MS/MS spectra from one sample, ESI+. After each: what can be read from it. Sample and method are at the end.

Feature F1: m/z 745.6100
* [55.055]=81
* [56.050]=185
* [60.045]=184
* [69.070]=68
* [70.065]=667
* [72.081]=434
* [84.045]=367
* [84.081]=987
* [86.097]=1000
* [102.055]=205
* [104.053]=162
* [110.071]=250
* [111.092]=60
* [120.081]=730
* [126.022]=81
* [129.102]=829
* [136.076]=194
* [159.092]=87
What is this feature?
By mass alone: 159.092 C10H11N2+, 136.076 C8H10NO+, 129.102 C6H13N2O+, 120.081 C8H10N+, 111.092 C6H11N2+, 110.071 C5H8N3+, 102.055 C4H8NO2+, 86.097 C5H12N+, 84.081 C5H10N+, 84.045 C4H6NO+, 72.081 C4H10N+, 70.065 C4H8N+, 69.070 C5H9+, 60.045 C2H6NO+, 56.050 C3H6N+, 55.055 C4H7+. Often a marker: 136.076 (tyrosine immonium), 120.081 (phenylalanine immonium), 110.071 (histidine immonium); isomers are possible. RT = 229 s

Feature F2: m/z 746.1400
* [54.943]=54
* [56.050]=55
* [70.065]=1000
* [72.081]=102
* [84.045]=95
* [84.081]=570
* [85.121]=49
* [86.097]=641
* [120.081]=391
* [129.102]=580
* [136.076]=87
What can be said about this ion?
Tentative formulas, best first: C23H33N5O21P+ (score 0.19, explains 92%). By mass alone: 136.076 C8H10NO+, 129.102 C6H13N2O+, 120.081 C8H10N+, 86.097 C5H12N+, 84.081 C5H10N+, 84.045 C4H6NO+, 72.081 C4H10N+, 70.065 C4H8N+, 56.050 C3H6N+. Often a marker: 120.081 (phenylalanine immonium), 86.097 (leucine or isoleucine immonium), 84.081 (lysine or pipecolate immonium); isomers are possible. RT = 237 s

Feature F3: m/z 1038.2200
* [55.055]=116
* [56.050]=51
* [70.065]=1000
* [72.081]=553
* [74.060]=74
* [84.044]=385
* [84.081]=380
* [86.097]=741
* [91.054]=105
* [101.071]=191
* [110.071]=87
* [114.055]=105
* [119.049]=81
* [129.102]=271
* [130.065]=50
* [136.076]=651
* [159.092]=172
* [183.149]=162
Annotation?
By mass alone: 159.092 C10H11N2+, 136.076 C8H10NO+, 130.065 C9H8N+, 129.102 C6H13N2O+, 114.055 C5H8NO2+, 110.071 C5H8N3+, 101.071 C4H9N2O+, 91.054 C7H7+, 86.097 C5H12N+, 84.081 C5H10N+, 84.044 C4H6NO+, 74.060 C3H8NO+, 72.081 C4H10N+, 70.065 C4H8N+, 56.050 C3H6N+, 55.055 C4H7+. Often a marker: 159.092 (tryptophan immonium), 136.076 (tyrosine immonium), 86.097 (leucine or isoleucine immonium); isomers are possible. RT = 249 s

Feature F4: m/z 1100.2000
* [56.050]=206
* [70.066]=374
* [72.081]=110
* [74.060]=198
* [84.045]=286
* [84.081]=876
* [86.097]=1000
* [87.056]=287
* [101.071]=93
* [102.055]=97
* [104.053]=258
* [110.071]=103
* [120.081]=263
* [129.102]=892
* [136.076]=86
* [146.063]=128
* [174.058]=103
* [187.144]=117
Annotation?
By mass alone: 136.076 C8H10NO+, 129.102 C6H13N2O+, 120.081 C8H10N+, 110.071 C5H8N3+, 102.055 C4H8NO2+, 101.071 C4H9N2O+, 87.056 C3H7N2O+, 86.097 C5H12N+, 84.081 C5H10N+, 84.045 C4H6NO+, 74.060 C3H8NO+, 72.081 C4H10N+, 70.066 C4H8N+, 56.050 C3H6N+. Often a marker: 120.081 (phenylalanine immonium), 86.097 (leucine or isoleucine immonium), 84.081 (lysine or pipecolate immonium); isomers are possible. RT = 260 s

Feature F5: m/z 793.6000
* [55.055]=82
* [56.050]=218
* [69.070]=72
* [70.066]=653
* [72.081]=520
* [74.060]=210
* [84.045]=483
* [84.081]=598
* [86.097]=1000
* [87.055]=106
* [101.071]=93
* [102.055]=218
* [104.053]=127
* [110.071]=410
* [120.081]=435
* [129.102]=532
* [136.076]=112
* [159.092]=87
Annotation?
By mass alone: 159.092 C10H11N2+, 136.076 C8H10NO+, 129.102 C6H13N2O+, 120.081 C8H10N+, 110.071 C5H8N3+, 102.055 C4H8NO2+, 101.071 C4H9N2O+, 87.055 C3H7N2O+, 86.097 C5H12N+, 84.081 C5H10N+, 84.045 C4H6NO+, 74.060 C3H8NO+, 72.081 C4H10N+, 70.066 C4H8N+, 69.070 C5H9+, 56.050 C3H6N+, 55.055 C4H7+. Often a marker: 120.081 (phenylalanine immonium), 110.071 (histidine immonium), 86.097 (leucine or isoleucine immonium); isomers are possible. RT = 267 s

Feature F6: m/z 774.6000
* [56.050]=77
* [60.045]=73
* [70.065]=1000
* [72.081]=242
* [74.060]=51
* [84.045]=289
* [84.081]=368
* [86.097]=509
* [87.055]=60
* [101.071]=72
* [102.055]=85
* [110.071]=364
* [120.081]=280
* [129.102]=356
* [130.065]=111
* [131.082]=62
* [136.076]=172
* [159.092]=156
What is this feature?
By mass alone: 159.092 C10H11N2+, 136.076 C8H10NO+, 131.082 C5H11N2O2+, 130.065 C9H8N+, 129.102 C6H13N2O+, 120.081 C8H10N+, 110.071 C5H8N3+, 102.055 C4H8NO2+, 101.071 C4H9N2O+, 87.055 C3H7N2O+, 86.097 C5H12N+, 84.081 C5H10N+, 84.045 C4H6NO+, 74.060 C3H8NO+, 72.081 C4H10N+, 70.065 C4H8N+, 60.045 C2H6NO+, 56.050 C3H6N+. Often a marker: 159.092 (tryptophan immonium), 136.076 (tyrosine immonium), 120.081 (phenylalanine immonium); isomers are possible. RT = 273 s

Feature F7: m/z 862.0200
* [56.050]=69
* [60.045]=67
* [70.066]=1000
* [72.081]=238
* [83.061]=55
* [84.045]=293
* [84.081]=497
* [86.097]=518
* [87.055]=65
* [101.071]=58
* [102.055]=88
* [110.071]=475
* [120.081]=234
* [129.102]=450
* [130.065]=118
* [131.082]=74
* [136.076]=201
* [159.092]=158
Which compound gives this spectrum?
By mass alone: 159.092 C10H11N2+, 136.076 C8H10NO+, 131.082 C5H11N2O2+, 130.065 C9H8N+, 129.102 C6H13N2O+, 120.081 C8H10N+, 110.071 C5H8N3+, 102.055 C4H8NO2+, 101.071 C4H9N2O+, 87.055 C3H7N2O+, 86.097 C5H12N+, 84.081 C5H10N+, 84.045 C4H6NO+, 83.061 C4H7N2+, 72.081 C4H10N+, 70.066 C4H8N+, 60.045 C2H6NO+, 56.050 C3H6N+. Often a marker: 159.092 (tryptophan immonium), 136.076 (tyrosine immonium), 120.081 (phenylalanine immonium); isomers are possible. RT = 274 s

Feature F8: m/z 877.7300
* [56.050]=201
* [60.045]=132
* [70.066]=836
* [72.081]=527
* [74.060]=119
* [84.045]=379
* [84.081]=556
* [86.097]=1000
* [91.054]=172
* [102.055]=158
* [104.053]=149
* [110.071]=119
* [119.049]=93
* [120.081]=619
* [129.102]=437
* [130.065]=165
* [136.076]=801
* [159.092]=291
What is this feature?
By mass alone: 159.092 C10H11N2+, 136.076 C8H10NO+, 130.065 C9H8N+, 129.102 C6H13N2O+, 120.081 C8H10N+, 110.071 C5H8N3+, 102.055 C4H8NO2+, 91.054 C7H7+, 86.097 C5H12N+, 84.081 C5H10N+, 84.045 C4H6NO+, 74.060 C3H8NO+, 72.081 C4H10N+, 70.066 C4H8N+, 60.045 C2H6NO+, 56.050 C3H6N+. Often a marker: 159.092 (tryptophan immonium), 136.076 (tyrosine immonium), 130.065 (indole methylene); isomers are possible. RT = 286 s

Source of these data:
Organism: Mus musculus
Instrument: Q Exactive
Method: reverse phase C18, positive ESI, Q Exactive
Extract: methanol-water (1:1)
Data set: ABX 3D Mouse Plates 1-16
Keywords: 3DMouse
